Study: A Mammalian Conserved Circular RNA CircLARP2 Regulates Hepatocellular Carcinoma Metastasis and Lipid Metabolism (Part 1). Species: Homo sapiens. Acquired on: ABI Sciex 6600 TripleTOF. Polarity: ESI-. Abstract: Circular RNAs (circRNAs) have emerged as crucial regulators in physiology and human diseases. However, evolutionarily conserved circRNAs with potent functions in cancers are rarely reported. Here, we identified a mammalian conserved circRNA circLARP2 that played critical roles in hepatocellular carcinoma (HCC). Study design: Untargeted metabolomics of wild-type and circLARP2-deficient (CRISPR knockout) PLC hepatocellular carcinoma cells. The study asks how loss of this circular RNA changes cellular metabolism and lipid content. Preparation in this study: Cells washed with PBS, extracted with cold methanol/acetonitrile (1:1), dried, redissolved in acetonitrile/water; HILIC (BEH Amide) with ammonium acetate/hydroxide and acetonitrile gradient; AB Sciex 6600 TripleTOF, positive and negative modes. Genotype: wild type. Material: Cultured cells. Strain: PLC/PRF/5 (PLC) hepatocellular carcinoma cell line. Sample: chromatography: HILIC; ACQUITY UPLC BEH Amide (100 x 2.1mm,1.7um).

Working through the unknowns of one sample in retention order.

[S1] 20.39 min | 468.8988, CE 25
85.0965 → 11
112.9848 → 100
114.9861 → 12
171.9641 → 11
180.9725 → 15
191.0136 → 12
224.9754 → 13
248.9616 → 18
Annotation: Probably not a sample metabolite as such: salt cluster ion, C7H3O10F6Na3K-.

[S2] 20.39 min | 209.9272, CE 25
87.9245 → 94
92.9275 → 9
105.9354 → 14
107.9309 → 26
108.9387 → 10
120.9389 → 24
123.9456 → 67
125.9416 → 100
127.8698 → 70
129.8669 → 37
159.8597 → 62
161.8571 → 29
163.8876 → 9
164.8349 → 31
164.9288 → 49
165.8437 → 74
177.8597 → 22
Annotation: Reads as inorganic or metal-containing ion.

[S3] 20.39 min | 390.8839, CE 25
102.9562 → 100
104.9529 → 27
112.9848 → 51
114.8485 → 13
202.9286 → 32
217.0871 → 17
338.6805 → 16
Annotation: Reads as inorganic or metal-containing ion.

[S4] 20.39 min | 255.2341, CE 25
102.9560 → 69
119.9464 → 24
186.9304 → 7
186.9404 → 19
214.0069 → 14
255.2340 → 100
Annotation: Ion formula C16H31O2-; adduct and structure open. Much of the strong signal is not assigned to this ion. The spectrum may be mixed.

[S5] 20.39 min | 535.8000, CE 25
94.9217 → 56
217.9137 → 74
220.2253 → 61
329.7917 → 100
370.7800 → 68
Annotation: Reads as inorganic or metal-containing ion.

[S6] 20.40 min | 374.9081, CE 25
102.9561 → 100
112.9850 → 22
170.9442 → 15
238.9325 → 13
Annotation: Probably not a sample metabolite as such: salt cluster ion, C5H5O10ClNa5-.

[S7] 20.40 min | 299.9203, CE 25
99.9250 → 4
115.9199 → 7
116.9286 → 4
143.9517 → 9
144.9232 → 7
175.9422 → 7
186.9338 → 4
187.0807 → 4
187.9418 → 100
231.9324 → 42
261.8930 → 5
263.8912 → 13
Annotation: Reads as inorganic or metal-containing ion.

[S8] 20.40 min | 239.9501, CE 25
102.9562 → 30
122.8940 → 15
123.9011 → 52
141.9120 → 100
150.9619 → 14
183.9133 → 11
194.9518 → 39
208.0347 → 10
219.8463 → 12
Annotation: Reads as inorganic or metal-containing ion.

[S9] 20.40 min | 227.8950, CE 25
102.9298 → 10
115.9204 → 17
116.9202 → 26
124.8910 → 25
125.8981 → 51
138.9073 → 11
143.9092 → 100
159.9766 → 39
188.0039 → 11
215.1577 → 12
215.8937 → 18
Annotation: Reads as inorganic or metal-containing ion.

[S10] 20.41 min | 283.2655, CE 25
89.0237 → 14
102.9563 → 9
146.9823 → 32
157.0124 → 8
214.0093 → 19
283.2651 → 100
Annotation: Ion formula probably C18H35O2-. The spectrum may be mixed.

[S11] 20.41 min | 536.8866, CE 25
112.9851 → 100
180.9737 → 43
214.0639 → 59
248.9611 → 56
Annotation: Reads as inorganic or metal-containing ion.

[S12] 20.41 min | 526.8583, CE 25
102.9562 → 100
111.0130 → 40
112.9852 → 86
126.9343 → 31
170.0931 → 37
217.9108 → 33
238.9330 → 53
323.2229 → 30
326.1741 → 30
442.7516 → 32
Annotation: Reads as inorganic or metal-containing ion.

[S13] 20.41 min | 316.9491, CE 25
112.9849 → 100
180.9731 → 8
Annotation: Probably not a sample metabolite as such: salt cluster ion, C5HO6F6Na2-.

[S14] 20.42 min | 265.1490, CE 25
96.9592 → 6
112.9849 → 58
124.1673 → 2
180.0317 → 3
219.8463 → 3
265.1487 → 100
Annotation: Ion formula probably C12H25O4S-.

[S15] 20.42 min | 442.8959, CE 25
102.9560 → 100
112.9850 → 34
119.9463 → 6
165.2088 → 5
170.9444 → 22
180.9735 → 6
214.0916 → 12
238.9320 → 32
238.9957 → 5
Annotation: Reads as inorganic or metal-containing ion.

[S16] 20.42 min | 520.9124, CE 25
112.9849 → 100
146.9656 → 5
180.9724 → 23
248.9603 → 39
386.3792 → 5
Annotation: Reads as inorganic or metal-containing ion.

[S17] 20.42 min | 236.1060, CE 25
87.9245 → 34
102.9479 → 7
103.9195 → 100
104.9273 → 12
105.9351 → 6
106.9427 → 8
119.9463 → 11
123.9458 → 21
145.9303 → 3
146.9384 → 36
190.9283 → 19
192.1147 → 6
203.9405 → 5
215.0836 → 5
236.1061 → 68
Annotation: Reads as inorganic or metal-containing ion. The spectrum may be mixed.

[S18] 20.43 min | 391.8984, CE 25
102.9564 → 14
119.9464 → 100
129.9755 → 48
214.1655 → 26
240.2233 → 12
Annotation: Reads as inorganic or metal-containing ion.

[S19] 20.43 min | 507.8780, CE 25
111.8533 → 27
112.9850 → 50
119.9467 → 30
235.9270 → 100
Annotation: Reads as inorganic or metal-containing ion.

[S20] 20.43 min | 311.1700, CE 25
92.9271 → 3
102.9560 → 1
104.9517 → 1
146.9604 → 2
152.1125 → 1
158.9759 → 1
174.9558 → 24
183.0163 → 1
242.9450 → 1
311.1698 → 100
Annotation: Ion formula probably C17H27O3S-. This spectrum alone may not be enough to confirm it.

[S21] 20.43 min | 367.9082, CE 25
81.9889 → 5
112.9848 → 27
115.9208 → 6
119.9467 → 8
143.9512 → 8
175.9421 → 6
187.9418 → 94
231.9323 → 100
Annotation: Reads as inorganic or metal-containing ion.

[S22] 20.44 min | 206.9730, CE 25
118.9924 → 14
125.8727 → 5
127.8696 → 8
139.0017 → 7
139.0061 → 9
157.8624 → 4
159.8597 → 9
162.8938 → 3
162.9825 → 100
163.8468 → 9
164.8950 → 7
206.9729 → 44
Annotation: Reads as inorganic or metal-containing ion.
